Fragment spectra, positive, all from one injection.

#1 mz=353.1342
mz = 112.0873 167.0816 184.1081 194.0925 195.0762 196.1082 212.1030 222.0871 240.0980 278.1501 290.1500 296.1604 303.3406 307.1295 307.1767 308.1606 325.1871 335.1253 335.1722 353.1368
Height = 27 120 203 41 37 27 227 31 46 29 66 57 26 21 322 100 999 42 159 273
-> Ion formula probably C16H21N2O7+. This scan alone may not settle the call. RT 3.2 min.

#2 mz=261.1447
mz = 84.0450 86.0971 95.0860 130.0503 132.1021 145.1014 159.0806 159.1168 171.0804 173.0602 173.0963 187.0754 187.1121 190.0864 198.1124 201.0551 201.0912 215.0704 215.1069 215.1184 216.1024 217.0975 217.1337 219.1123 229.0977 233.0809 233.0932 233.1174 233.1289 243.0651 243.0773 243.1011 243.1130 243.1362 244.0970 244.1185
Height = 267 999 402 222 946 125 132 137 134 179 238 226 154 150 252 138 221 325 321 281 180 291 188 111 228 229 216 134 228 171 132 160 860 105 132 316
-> [M+H]+ of C11H20N2O5; a weak lead is gamma-Glutamylleucine, CC(C)CC(NC(=O)CCC(N)C(=O)O)C(=O)O or something close to it. RT 3.3 min.

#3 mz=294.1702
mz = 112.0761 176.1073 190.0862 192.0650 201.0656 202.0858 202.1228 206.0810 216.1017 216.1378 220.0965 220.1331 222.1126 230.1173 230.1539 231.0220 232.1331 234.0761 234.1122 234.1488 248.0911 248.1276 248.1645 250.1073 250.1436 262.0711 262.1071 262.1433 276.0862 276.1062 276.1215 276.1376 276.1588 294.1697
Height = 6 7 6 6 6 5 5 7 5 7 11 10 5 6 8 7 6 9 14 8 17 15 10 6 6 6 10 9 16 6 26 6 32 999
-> Ion formula probably C16H24NO4+. RT 3.3 min.

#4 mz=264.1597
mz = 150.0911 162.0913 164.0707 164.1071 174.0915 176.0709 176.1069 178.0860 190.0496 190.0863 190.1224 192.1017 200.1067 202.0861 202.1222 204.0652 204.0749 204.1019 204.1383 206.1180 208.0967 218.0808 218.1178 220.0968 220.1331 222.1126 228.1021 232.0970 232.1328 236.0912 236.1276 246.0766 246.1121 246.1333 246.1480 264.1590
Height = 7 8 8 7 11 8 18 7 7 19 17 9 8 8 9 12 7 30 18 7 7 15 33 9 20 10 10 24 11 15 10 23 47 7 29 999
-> Ion formula probably C15H22NO3+. Another ion of the same compound would help confirm this. RT 3.4 min.
Annotated peaks: 150.0911: C9H12NO+; 162.0913: C10H12NO+; 164.0707: C9H10NO2+; 164.1071: C10H14NO+; 174.0915: C11H12NO+ (C4H10O2 lost); 176.0709: C10H10NO2+ (C5H12O lost); 176.1069: C11H14NO+ (C4H8O2 lost); 178.0860: C10H12NO2+ (C5H10O lost); 190.0863: C11H12NO2+ (C4H10O lost); 190.1224: C12H16NO+ (C3H6O2 lost); 192.1017: C11H14NO2+ (C4H8O lost); 200.1067: C13H14NO+ (C2H8O2 lost); 202.0861: C12H12NO2+ (C3H10O lost); 202.1222: C13H16NO+ (C2H6O2 lost); 204.1019: C12H14NO2+ (C3H8O lost); 204.1383: C13H18NO+ (C2H4O2 lost); 206.1180: C12H16NO2+ (C3H6O lost); 208.0967: C11H14NO3+ (C4H8 lost); 218.1178: C13H16NO2+ (C2H6O lost); 220.0968: C12H14NO3+ (C3H8 lost); 220.1331: C13H18NO2+ (C2H4O lost); 222.1126: C12H16NO3+ (C3H6 lost); 232.1328: C14H18NO2+ (CH4O lost); 264.1590: precursor

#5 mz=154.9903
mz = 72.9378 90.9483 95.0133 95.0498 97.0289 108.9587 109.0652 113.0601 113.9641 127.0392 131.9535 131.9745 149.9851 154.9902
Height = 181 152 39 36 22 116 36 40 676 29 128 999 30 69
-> Likely inorganic or metal-containing ion. RT 3.4 min.

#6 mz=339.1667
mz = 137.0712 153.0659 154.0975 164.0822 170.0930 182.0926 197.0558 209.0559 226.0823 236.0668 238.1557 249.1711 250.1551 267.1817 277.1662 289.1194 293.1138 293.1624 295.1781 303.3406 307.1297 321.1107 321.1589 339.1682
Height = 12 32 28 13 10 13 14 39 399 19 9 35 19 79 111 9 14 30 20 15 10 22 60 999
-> Ion formula probably C15H23N4O5+. RT 3.4 min.
Annotated peaks: 153.0659: C7H9N2O2+; 154.0975: C7H12N3O+; 209.0559: C9H9N2O4+; 226.0823: C9H12N3O4+; 236.0668: C10H10N3O4+; 249.1711: C13H21N4O+ (C2H2O4 lost); 250.1551: C13H20N3O2+ (C2H3NO3 lost); 267.1817: C13H23N4O2+ (C2O3 lost); 277.1662: C14H21N4O2+ (CH2O3 lost); 293.1624: C14H21N4O3+ (CH2O2 lost); 295.1781: C14H23N4O3+ (CO2 lost); 339.1682: precursor

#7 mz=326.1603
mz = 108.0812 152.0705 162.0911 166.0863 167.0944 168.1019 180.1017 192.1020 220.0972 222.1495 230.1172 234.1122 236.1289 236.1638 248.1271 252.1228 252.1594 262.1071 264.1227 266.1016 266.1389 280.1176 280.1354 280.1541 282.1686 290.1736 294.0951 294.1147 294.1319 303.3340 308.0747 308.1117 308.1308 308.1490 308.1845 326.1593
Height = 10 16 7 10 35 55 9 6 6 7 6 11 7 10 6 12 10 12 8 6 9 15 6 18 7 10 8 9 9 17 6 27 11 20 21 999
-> Ion formula probably C16H24NO6+. RT 3.4 min.
Annotated peaks: 108.0812: C7H10N+; 152.0705: C8H10NO2+; 162.0911: C10H12NO+; 166.0863: C9H12NO2+; 167.0944: C9H13NO2+•; 168.1019: C9H14NO2+; 180.1017: C10H14NO2+; 192.1020: C11H14NO2+; 220.0972: C12H14NO3+; 222.1495: C13H20NO2+; 230.1172: C14H16NO2+ (C2H8O4 lost); 234.1122: C13H16NO3+ (C3H8O3 lost); 236.1289: C13H18NO3+ (C3H6O3 lost); 252.1228: C13H18NO4+ (C3H6O2 lost); 252.1594: C14H22NO3+ (C2H2O3 lost); 262.1071: C14H16NO4+ (C2H8O2 lost); 264.1227: C14H18NO4+ (C2H6O2 lost); 266.1389: C14H20NO4+ (C2H4O2 lost); 280.1541: C15H22NO4+ (CH2O2 lost); 308.1490: C16H22NO5+ (H2O lost); 326.1593: precursor

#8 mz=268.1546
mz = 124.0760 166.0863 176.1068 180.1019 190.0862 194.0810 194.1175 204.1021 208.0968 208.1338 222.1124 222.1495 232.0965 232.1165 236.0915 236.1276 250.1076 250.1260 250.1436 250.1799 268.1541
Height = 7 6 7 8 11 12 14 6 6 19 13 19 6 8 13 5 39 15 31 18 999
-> Ion formula probably C14H22NO4+. RT 3.4 min.
Possible structures for C14H21NO4 [M+H]+ (probability): 3,5-diethoxycarbonyl-1,4-dihydrocollidine, CCOC(=O)C1=C(C)NC(C)=C(C(=O)OCC)C1C: 17%; none of these: 83%
Annotated peaks: 124.0760: C7H10NO+; 166.0863: C9H12NO2+; 176.1068: C11H14NO+ (C3H8O3 lost); 180.1019: C10H14NO2+ (C4H8O2 lost); 190.0862: C11H12NO2+ (C3H10O2 lost); 194.0810: C10H12NO3+ (C4H10O lost); 194.1175: C11H16NO2+ (C3H6O2 lost); 204.1021: C12H14NO2+ (C2H8O2 lost); 208.0968: C11H14NO3+ (C3H8O lost); 208.1338: C12H18NO2+ (C2H4O2 lost); 222.1124: C12H16NO3+ (C2H6O lost); 222.1495: C13H20NO2+ (CH2O2 lost); 250.1436: C14H20NO3+ (H2O lost); 268.1541: precursor

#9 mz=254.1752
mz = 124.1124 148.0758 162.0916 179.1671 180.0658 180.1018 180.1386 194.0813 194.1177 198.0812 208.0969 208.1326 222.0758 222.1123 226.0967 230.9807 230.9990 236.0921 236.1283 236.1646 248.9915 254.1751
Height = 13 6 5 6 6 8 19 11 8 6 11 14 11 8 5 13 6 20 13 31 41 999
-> Ion formula probably C14H24NO3+. The call may need more than this one scan. RT 3.4 min.

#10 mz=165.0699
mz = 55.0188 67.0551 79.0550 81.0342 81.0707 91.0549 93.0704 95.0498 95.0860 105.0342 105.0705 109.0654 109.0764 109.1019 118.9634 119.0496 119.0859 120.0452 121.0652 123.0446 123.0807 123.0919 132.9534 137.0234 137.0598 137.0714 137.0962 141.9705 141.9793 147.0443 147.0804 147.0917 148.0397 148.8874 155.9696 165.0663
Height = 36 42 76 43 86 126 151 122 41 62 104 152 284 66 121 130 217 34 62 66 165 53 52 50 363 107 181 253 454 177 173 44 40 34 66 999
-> Small ions: 91.0549 C7H7+. Possible markers: 91.0549 (benzyl or tropylium). RT 3.4 min.

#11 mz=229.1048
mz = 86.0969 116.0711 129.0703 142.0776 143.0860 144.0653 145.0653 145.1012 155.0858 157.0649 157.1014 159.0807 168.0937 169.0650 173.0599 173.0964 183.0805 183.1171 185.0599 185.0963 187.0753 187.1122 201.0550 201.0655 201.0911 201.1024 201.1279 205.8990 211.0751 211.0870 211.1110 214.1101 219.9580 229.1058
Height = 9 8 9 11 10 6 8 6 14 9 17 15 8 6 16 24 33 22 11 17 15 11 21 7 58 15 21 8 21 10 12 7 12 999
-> Small ions: 157.1014 C12H13+, 155.0858 C12H11+, 145.1012 C11H13+, 143.0860 C11H11+, 129.0703 C10H9+, 86.0969 C5H12N+. Possible markers: 86.0969 (leucine or isoleucine immonium). RT 3.5 min.

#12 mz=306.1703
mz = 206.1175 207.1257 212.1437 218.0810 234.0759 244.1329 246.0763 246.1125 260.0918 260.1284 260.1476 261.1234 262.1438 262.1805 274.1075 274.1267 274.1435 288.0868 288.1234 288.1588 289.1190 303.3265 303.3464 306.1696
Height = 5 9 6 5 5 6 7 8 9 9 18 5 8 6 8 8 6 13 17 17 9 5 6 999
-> Ion formula probably C17H24NO4+. This scan alone may not settle the call. RT 3.5 min.

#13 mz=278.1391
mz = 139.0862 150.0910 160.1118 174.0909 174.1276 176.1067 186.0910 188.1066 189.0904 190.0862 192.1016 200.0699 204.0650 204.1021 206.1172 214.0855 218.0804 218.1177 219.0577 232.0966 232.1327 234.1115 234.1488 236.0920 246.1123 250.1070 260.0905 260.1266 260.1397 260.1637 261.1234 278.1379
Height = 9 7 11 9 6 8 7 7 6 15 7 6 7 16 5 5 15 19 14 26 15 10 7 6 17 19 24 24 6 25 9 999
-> Ion formula probably C15H20NO4+. RT 3.6 min.
Annotated peaks: 150.0910: C9H12NO+; 160.1118: C11H14N+; 174.0909: C11H12NO+; 174.1276: C12H16N+; 176.1067: C11H14NO+; 186.0910: C12H12NO+ (C3H8O3 lost); 188.1066: C12H14NO+ (C3H6O3 lost); 190.0862: C11H12NO2+ (C4H8O2 lost); 192.1016: C11H14NO2+ (C4H6O2 lost); 204.0650: C11H10NO3+ (C4H10O lost); 204.1021: C12H14NO2+ (C3H6O2 lost); 206.1172: C12H16NO2+ (C3H4O2 lost); 218.1177: C13H16NO2+ (C2H4O2 lost); 232.0966: C13H14NO3+ (C2H6O lost); 234.1488: C14H20NO2+ (CO2 lost); 236.0920: C12H14NO4+ (C3H6 lost); 246.1123: C14H16NO3+ (CH4O lost); 250.1070: C13H16NO4+ (C2H4 lost); 278.1379: precursor

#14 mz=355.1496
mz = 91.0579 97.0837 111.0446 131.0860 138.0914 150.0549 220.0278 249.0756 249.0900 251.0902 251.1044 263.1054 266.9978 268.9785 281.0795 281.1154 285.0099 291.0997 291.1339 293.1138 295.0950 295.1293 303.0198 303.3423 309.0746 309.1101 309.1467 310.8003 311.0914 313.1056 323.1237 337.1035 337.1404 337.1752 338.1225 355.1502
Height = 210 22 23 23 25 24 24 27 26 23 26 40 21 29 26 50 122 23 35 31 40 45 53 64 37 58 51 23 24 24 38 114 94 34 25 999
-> Ion formula probably C16H23N2O7+. Another ion of the same compound would help confirm this. RT 3.6 min.

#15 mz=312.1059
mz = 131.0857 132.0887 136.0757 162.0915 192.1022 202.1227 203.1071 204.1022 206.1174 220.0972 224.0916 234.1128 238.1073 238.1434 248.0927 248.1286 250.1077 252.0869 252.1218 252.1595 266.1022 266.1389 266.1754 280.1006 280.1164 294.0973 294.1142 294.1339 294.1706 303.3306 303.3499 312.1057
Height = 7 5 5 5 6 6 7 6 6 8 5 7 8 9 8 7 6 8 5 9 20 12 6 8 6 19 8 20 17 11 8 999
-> Neutral losses: CH2O2 to 266.1022. Small ions: 162.0915 C10H12NO+, 136.0757 C8H10NO+, 131.0857 C10H11+. Possible markers: 136.0757 (tyrosine immonium). RT 3.6 min.

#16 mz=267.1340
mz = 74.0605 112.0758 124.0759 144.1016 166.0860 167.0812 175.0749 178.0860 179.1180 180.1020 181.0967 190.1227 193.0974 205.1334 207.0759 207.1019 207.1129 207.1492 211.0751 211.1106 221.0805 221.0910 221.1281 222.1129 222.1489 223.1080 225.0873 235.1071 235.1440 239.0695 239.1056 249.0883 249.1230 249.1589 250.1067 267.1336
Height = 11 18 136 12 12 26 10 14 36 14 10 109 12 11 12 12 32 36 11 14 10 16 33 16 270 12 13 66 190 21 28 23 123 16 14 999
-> C13H19N2O4+; most likely C13H18N2O4 as [M+H]+. No structure assigned. RT 3.7 min.

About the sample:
Listed for the study as a whole: Synechococcus, environmental samples
Acquired on: Orbitrap QExactive HF
Preparation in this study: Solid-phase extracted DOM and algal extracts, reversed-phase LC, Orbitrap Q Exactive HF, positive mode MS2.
Material: mixture of algal extract and marine DOM
Title: DOM Interlab-LCMS 2021 - lab15
